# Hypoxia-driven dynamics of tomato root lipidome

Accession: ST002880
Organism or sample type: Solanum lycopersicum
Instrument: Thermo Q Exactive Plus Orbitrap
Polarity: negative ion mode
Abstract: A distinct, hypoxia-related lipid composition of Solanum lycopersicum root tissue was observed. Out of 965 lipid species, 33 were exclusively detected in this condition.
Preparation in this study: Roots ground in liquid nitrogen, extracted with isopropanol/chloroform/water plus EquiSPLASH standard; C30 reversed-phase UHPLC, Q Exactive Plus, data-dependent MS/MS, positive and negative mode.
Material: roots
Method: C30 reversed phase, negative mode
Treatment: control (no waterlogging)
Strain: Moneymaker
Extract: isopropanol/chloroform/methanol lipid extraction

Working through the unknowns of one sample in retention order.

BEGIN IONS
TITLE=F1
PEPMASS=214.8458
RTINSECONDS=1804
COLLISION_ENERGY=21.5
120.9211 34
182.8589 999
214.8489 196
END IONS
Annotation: Reads as inorganic or metal-containing ion. A better scan would help confirm this. The spectrum may be mixed.

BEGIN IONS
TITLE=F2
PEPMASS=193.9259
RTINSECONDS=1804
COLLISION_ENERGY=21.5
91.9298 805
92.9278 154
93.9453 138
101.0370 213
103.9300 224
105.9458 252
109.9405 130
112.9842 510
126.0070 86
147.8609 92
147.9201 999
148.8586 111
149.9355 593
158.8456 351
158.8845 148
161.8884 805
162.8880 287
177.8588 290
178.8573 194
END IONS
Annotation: Reads as inorganic or metal-containing ion. The spectrum may be mixed.

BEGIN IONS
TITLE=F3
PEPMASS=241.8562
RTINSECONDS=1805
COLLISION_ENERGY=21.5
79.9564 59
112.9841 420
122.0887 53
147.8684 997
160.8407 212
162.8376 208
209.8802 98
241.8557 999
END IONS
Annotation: Reads as inorganic or metal-containing ion. A better scan would help confirm this.

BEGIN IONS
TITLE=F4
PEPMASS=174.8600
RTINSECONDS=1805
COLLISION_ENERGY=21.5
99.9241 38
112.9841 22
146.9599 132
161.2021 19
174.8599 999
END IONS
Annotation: Reads as inorganic or metal-containing ion.

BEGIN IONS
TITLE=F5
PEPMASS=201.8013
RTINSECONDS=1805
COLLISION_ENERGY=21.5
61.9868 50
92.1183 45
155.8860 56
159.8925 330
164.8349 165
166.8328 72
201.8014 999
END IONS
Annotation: Reads as inorganic or metal-containing ion. The spectrum may be mixed.

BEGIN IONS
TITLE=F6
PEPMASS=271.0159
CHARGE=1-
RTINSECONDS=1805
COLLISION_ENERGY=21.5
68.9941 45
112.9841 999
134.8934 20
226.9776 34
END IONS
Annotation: Reads as inorganic or metal-containing ion.

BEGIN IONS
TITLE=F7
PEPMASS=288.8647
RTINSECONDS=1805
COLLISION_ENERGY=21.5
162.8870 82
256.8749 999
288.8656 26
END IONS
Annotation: Reads as inorganic or metal-containing ion.

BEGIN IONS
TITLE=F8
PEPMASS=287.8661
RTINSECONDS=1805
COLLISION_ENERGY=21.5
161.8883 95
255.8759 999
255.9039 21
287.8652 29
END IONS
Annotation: Reads as inorganic or metal-containing ion. A better scan would help confirm this.

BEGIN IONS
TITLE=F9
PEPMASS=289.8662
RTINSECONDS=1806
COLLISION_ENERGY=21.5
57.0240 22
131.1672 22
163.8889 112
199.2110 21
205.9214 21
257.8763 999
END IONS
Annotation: Reads as inorganic or metal-containing ion. A better scan would help confirm this.

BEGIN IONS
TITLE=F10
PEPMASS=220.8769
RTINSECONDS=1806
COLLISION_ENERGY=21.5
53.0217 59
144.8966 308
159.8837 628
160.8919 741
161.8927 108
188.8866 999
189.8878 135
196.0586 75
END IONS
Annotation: Reads as inorganic or metal-containing ion.

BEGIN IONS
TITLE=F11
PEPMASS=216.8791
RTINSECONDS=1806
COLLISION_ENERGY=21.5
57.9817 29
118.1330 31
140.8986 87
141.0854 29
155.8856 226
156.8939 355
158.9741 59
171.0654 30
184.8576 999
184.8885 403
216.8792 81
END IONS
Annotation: Reads as inorganic or metal-containing ion. The spectrum may be mixed.

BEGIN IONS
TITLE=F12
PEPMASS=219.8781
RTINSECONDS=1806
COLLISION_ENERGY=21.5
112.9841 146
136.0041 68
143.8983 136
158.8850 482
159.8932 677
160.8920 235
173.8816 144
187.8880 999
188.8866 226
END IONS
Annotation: Reads as inorganic or metal-containing ion.

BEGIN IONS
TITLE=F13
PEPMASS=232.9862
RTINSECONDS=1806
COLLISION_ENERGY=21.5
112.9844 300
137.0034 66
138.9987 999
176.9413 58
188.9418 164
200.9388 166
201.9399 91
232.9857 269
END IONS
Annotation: Reads as inorganic or metal-containing ion. The spectrum may be mixed.

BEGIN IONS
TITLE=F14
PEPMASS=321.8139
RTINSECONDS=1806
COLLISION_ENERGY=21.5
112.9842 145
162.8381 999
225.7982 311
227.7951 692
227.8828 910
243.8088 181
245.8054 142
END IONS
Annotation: Reads as inorganic or metal-containing ion.

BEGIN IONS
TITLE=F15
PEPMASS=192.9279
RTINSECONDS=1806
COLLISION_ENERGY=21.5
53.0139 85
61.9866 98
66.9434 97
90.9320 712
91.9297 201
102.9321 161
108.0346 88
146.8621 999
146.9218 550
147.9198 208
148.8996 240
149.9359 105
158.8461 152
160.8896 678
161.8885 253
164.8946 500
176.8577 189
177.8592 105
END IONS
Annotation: Reads as inorganic or metal-containing ion. The spectrum may be mixed.
